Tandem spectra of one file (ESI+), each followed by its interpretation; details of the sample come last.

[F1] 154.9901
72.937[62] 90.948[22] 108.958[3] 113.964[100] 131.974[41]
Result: Reads as inorganic or metal-containing ion. Retention time: 0.1 min.

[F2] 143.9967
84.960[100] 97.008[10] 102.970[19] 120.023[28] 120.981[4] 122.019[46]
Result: Reads as inorganic or metal-containing ion. This scan alone may not settle the call. Retention time: 0.1 min.

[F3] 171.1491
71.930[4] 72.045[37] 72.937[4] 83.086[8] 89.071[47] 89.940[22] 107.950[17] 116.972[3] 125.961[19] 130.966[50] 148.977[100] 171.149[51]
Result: Tentative composition C9H19N2O+. Some main peaks are unassigned, so the spectrum may be mixed. Retention time: 0.2 min.

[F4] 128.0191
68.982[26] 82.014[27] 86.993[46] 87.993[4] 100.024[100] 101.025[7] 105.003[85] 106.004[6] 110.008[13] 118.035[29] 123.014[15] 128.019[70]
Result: Reads as magnesium adduct ion (MgC3H6NO3+). Retention time: 0.2 min.

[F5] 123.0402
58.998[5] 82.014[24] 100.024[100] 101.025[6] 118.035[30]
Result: Reads as magnesium adduct ion (MgC4H7N2O+). Retention time: 0.2 min.

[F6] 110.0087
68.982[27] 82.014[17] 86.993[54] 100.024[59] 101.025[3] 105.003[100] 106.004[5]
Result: Reads as magnesium adduct ion (MgC3H4NO2+). Retention time: 0.2 min.

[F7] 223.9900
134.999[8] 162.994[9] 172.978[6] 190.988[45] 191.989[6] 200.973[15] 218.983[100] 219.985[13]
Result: Reads as metal adduct ion. Retention time: 0.2 min.

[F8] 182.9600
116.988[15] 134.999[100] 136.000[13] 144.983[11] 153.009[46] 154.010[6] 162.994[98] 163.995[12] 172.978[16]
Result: Reads as calcium adduct ion (CaC6H2NO2Na+). Retention time: 0.2 min.

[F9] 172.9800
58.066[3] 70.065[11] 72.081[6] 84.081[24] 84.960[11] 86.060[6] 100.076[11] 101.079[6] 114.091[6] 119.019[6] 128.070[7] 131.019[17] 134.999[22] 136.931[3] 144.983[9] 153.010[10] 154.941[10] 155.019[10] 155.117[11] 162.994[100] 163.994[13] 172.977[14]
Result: Unassigned. Retention time: 0.2 min.

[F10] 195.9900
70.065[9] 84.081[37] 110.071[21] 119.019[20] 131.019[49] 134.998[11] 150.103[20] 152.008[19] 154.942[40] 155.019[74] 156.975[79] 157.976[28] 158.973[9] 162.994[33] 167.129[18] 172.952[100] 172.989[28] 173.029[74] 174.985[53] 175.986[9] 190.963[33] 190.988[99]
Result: Unassigned. Retention time: 0.2 min.

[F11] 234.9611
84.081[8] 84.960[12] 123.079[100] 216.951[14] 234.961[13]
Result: Reads as inorganic or metal-containing ion. This scan alone may not settle the call. Retention time: 0.2 min.

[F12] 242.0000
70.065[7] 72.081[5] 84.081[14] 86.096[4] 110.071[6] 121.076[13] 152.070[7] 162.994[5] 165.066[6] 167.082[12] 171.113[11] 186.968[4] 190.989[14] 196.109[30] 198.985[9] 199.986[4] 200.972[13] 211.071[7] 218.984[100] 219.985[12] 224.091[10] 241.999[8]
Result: Reads as inorganic or metal-containing ion. This scan alone may not settle the call. Retention time: 0.3 min.

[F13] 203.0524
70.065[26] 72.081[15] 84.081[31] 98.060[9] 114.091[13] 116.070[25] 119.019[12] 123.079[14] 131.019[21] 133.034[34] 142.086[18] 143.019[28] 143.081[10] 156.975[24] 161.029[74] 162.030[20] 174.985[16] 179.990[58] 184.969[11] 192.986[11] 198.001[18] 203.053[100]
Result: Fragments with one fitting formula: 98.060 C5H8NO+. Retention time: 0.3 min.

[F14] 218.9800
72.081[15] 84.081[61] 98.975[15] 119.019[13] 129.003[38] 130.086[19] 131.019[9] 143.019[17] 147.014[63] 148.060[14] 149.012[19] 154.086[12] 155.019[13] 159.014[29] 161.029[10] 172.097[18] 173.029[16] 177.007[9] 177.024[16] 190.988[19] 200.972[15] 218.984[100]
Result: Reads as inorganic or metal-containing ion. This scan alone may not settle the call. Retention time: 0.3 min.

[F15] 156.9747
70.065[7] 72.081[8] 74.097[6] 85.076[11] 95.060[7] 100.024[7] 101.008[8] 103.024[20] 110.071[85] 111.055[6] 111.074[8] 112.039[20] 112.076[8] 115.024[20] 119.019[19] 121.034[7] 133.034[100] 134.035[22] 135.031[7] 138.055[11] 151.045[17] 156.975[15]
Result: No annotation. Retention time: 0.3 min.

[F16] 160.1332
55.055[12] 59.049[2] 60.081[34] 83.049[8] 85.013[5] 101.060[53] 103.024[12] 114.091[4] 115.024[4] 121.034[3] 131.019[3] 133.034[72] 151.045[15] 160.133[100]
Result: Ion formula C8H18NO2+; adduct and structure open. This scan alone may not settle the call. Retention time: 0.3 min.
Assigned peaks: 55.055: C4H7+ | 60.081: C3H10N+ | 83.049: C5H7O+ (C3H11NO lost) | 101.060: C5H9O2+ (C3H9N lost) | 114.091: C6H12NO+ (C2H6O lost) | 160.133: precursor

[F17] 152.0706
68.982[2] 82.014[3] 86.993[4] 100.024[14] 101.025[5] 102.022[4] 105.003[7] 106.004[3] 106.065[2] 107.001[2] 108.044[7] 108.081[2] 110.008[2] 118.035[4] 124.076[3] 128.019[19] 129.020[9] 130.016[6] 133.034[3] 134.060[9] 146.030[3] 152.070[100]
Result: Ion formula C8H10NO2+; adduct and structure open. Retention time: 0.3 min.

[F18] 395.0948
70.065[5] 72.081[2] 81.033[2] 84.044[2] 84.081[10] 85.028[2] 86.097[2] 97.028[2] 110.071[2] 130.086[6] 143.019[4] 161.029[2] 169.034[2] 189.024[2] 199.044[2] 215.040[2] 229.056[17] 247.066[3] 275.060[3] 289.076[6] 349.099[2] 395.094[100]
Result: Fragments with one fitting formula: 110.071 C5H8N3+, 97.028 C5H5O2+, 86.097 C5H12N+, 85.028 C4H5O2+, 84.081 C5H10N+, 84.044 C4H6NO+, 81.033 C5H5O+, 72.081 C4H10N+, 70.065 C4H8N+. Commonly read as 84.081 (lysine or pipecolate immonium), 70.065 (proline immonium), though other structures fit. Retention time: 0.3 min.

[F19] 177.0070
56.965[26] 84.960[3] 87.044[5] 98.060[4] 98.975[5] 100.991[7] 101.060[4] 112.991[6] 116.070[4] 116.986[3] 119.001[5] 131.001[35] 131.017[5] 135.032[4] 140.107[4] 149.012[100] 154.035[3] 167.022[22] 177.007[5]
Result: Reads as calcium adduct ion (CaC4H9O5+). Retention time: 0.3 min.

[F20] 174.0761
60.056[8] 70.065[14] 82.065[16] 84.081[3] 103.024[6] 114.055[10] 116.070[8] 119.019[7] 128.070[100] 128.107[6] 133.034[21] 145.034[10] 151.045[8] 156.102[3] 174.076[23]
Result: Likely formula C7H11NO4 ([M+H]+, ion C7H12NO4+). This scan alone may not settle the call. Retention time: 0.3 min.
Structure candidates for C7H11NO4 [M+H]+, most likely first: CC(=O)C(=O)NCCCC(=O)O (in silico) 0.12 | 2,6-Piperidinedicarboxylic acid, O=C(O)C1CCCC(C(=O)O)N1 0.05 | none of these 0.83
Assigned peaks: 70.065: C4H8N+ | 82.065: C5H8N+ (C2H4O4 lost) | 114.055: C5H8NO2+ (C2H4O2 lost) | 116.070: C5H10NO2+ (C2H2O2 lost) | 128.070: C6H10NO2+ (CH2O2 lost) | 174.076: precursor

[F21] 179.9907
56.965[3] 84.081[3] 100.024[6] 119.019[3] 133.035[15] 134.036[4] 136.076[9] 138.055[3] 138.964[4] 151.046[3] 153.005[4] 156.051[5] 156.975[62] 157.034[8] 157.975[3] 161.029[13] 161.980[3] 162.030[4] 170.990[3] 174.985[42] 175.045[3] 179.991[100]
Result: No annotation. Retention time: 0.3 min.

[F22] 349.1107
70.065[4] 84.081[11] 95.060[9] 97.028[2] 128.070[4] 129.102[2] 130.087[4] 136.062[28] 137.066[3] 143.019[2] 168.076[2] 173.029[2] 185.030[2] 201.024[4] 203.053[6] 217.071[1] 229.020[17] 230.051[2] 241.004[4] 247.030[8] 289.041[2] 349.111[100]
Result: Mass differences fit C6H10O4 to 203.053. Fragments with one fitting formula: 168.076 C7H10N3O2+, 136.062 C5H6N5+, 130.087 C6H12NO2+, 129.102 C6H13N2O+, 128.070 C6H10NO2+, 97.028 C5H5O2+, 95.060 C5H7N2+, 84.081 C5H10N+, 70.065 C4H8N+. Commonly read as 136.062 (protonated adenine), 84.081 (lysine or pipecolate immonium), though other structures fit. Retention time: 0.3 min.

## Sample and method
Organism or sample type: Mus musculus
MS platform: Q Exactive
Sample metadata: time: surgery; treatment: BBS (control); latitude and longitude as deposited: 42.06 N, 87.67 W; strain: C57BL/6N; sleep: sleep deprivation; extract: methanol-water (1:1); method: C18 reverse phase, positive mode, Q Exactive; material: stool
Project: ONR Primary - Stool
Tags: sleep, GNPS, ONR, Stool, Metabolomics
